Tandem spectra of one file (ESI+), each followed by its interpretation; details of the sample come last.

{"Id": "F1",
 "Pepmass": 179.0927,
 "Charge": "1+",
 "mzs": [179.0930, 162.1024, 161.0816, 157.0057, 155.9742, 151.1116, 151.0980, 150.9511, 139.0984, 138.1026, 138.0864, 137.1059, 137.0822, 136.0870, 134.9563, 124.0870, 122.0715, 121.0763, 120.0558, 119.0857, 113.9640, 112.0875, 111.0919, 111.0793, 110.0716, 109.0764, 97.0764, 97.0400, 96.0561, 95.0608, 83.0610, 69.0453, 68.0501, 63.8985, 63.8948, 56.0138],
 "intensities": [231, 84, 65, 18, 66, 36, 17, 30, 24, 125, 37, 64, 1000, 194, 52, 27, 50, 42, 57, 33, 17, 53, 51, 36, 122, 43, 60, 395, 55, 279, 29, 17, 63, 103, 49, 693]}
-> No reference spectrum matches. Formula: undetermined. Low-mass fragments fit 137.0822 C6H9N4+, 136.0870 C7H10N3+, 122.0715 C6H8N3+, 120.0558 C6H6N3+, 112.0875 C5H10N3+, 111.0919 C6H11N2+, 110.0716 C5H8N3+, 97.0764 C5H9N2+, 97.0400 C4H5N2O+, 96.0561 C4H6N3+, 95.0608 C5H7N2+, 68.0501 C4H6N+. Retention 10.7 min.

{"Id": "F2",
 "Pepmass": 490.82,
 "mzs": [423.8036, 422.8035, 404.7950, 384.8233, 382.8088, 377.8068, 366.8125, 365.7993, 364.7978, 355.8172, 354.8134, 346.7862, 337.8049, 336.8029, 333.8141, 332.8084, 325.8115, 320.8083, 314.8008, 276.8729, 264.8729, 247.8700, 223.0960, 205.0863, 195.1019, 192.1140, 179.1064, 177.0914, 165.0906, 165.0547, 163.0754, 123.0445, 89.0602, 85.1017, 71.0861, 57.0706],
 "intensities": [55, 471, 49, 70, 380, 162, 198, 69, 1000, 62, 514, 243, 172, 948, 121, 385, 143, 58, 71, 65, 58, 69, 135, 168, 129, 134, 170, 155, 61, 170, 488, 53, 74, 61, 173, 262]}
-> Likely inorganic or metal-containing ion. This scan alone may not settle the call. Retention 10.8 min.

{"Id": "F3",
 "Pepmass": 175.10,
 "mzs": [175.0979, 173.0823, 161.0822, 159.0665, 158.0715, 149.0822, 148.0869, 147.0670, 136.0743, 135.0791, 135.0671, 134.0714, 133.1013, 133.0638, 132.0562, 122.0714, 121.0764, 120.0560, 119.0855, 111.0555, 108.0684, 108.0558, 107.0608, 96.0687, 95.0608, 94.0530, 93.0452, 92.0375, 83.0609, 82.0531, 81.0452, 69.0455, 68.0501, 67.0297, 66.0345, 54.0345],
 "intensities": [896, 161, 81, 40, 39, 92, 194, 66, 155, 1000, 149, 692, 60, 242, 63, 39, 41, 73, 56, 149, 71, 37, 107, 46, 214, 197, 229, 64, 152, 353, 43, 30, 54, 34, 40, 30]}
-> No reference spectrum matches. Formula: undetermined. Low-mass fragments fit 147.0670 C7H7N4+, 135.0671 C6H7N4+, 132.0562 C7H6N3+, 120.0560 C6H6N3+, 119.0855 C9H11+, 107.0608 C6H7N2+, 95.0608 C5H7N2+, 93.0452 C5H5N2+, 83.0609 C4H7N2+, 68.0501 C4H6N+. Retention 10.8 min.

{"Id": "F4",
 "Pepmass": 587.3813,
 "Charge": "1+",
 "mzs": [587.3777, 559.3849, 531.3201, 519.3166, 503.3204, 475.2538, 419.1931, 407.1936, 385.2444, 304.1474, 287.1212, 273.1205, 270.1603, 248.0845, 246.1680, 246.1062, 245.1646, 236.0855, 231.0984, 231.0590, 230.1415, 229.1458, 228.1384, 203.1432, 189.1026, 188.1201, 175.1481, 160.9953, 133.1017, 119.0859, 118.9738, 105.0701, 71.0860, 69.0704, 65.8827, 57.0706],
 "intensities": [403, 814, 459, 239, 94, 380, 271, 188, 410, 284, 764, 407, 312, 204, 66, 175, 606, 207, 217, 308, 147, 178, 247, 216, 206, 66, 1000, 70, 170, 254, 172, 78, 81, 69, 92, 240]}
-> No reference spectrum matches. Formula: undetermined. Low-mass fragments fit 119.0859 C9H11+, 105.0701 C8H9+, 71.0860 C5H11+, 69.0704 C5H9+, 57.0706 C4H9+. Retention 10.8 min.

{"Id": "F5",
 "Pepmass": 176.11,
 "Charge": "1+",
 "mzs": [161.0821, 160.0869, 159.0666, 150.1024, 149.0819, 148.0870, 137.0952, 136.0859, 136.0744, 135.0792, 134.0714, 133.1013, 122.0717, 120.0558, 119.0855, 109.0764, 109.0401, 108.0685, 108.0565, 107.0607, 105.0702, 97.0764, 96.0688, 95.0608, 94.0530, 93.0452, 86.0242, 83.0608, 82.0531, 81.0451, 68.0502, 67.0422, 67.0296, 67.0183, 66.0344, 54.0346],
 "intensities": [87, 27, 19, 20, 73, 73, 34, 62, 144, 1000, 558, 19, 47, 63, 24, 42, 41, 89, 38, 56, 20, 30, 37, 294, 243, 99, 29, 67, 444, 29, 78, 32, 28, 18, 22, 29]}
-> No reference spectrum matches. Formula: undetermined. Retention 10.8 min.

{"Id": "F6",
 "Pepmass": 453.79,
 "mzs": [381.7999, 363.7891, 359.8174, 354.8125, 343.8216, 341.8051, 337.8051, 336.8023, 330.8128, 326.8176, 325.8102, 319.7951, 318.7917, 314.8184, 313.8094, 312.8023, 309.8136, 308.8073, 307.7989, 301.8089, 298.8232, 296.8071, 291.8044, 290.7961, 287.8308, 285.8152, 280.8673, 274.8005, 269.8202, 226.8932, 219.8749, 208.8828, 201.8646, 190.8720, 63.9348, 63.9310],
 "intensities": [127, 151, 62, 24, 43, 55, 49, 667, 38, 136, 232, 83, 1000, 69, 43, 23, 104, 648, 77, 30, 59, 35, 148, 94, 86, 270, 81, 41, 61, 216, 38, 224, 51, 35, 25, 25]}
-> Likely inorganic or metal-containing ion. Retention 10.8 min.

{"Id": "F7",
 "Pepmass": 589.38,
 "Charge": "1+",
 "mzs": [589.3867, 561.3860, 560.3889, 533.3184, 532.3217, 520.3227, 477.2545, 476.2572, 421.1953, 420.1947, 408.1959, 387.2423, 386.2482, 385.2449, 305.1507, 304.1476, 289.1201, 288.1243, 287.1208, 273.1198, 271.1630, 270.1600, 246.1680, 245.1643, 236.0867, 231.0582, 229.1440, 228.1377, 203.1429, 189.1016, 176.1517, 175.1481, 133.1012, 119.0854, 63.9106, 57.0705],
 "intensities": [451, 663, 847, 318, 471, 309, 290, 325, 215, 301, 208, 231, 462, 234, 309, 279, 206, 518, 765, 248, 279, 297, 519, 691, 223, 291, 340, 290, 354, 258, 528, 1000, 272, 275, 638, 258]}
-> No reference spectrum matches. Formula: undetermined. Low-mass fragments fit 119.0854 C9H11+, 57.0705 C4H9+. Retention 10.8 min.

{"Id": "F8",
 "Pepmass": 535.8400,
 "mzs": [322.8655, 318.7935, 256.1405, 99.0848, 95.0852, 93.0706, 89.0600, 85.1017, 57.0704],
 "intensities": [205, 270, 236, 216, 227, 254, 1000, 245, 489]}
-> Likely inorganic or metal-containing ion. This scan alone may not settle the call. Retention 10.9 min.

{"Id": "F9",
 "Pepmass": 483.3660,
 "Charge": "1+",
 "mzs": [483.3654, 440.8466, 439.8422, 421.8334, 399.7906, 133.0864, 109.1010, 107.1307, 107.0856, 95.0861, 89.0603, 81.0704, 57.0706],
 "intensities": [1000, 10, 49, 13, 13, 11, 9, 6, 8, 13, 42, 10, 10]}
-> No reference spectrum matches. Formula: undetermined. Low-mass fragments fit 109.1010 C8H13+, 107.0856 C8H11+, 95.0861 C7H11+, 89.0603 C4H9O2+, 81.0704 C6H9+. Retention 10.9 min.

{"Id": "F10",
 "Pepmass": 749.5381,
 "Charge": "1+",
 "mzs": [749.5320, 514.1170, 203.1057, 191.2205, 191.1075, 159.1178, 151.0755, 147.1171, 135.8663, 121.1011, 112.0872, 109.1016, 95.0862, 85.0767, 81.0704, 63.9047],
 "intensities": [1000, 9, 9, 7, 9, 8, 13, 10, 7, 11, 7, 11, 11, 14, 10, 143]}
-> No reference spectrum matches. Formula: undetermined. Low-mass fragments fit 109.1016 C8H13+, 95.0862 C7H11+, 85.0767 C4H9N2+, 81.0704 C6H9+. Retention 10.9 min.

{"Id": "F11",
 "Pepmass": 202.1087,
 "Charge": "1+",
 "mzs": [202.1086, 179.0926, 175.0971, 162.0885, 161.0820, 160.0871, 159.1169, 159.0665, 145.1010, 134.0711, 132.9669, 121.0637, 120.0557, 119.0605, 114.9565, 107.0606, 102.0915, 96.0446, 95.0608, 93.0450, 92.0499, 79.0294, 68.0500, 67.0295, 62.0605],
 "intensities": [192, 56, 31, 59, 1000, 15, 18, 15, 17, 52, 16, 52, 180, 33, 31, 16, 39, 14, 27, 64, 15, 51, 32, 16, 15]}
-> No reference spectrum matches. Formula: undetermined. Low-mass fragments fit 134.0711 C7H8N3+, 120.0557 C6H6N3+, 93.0450 C5H5N2+, 79.0294 C4H3N2+. Retention 11.0 min.

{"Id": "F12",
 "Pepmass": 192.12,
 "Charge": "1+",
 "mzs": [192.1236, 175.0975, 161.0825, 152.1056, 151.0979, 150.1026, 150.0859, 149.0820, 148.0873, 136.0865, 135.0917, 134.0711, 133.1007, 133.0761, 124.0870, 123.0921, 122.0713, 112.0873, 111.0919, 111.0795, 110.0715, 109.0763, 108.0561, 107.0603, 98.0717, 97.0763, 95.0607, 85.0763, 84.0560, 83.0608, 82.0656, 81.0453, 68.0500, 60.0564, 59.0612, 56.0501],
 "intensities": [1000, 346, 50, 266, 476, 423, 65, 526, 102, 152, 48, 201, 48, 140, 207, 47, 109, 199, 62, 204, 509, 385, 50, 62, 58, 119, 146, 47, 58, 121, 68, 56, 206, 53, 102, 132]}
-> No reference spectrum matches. Formula: undetermined. Retention 11.0 min.

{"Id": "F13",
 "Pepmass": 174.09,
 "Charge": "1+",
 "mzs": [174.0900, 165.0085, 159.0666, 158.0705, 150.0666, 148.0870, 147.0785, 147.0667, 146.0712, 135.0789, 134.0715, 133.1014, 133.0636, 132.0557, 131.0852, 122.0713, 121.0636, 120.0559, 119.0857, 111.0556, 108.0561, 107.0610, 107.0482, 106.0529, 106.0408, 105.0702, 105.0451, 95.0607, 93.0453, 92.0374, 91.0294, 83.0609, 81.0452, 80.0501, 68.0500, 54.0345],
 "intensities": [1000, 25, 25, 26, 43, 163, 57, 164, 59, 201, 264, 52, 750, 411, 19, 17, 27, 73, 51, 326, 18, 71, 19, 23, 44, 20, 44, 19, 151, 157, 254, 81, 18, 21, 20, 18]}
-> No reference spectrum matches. Formula: undetermined. Low-mass fragments fit 147.0667 C7H7N4+, 146.0712 C8H8N3+, 134.0715 C7H8N3+, 132.0557 C7H6N3+, 120.0559 C6H6N3+, 119.0857 C9H11+, 107.0610 C6H7N2+, 105.0451 C6H5N2+. Retention 11.0 min.

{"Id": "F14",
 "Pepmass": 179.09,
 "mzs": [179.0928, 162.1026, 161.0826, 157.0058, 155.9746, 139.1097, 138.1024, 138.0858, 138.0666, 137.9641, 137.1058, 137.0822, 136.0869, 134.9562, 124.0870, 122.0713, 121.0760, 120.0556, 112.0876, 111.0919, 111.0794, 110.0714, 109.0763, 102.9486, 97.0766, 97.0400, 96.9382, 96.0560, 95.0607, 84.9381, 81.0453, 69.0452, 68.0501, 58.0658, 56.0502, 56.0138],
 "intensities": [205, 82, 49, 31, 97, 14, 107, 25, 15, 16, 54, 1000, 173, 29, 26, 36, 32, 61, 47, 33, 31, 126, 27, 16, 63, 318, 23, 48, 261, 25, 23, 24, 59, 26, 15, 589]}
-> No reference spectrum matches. Formula: undetermined. Low-mass fragments fit 137.0822 C6H9N4+, 110.0714 C5H8N3+, 97.0766 C5H9N2+, 97.0400 C4H5N2O+, 95.0607 C5H7N2+, 68.0501 C4H6N+. Retention 11.0 min.

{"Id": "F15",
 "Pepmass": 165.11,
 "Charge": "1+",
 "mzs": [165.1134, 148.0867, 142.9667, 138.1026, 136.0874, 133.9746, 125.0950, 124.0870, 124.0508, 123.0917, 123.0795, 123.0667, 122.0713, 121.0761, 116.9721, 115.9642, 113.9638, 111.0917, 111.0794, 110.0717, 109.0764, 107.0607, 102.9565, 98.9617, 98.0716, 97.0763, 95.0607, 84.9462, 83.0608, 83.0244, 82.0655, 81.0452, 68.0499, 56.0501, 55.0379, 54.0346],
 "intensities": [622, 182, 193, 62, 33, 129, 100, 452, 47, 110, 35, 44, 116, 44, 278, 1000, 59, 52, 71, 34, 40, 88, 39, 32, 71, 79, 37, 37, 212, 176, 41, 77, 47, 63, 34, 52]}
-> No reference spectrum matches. Formula: undetermined. Low-mass fragments fit 111.0917 C6H11N2+, 98.0716 C4H8N3+, 97.0763 C5H9N2+, 83.0608 C4H7N2+, 56.0501 C3H6N+. Retention 11.0 min.

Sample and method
Sample origin: Euphorbiaceae
Instrument: Q-Exactive Plus
Preparation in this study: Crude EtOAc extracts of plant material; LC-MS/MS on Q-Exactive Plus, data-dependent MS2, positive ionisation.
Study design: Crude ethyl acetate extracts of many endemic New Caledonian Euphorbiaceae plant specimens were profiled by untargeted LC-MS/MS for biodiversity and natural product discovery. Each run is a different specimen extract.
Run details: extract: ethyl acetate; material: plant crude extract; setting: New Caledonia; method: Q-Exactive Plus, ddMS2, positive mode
Project: New Caledonian Euphorbiaceae part2
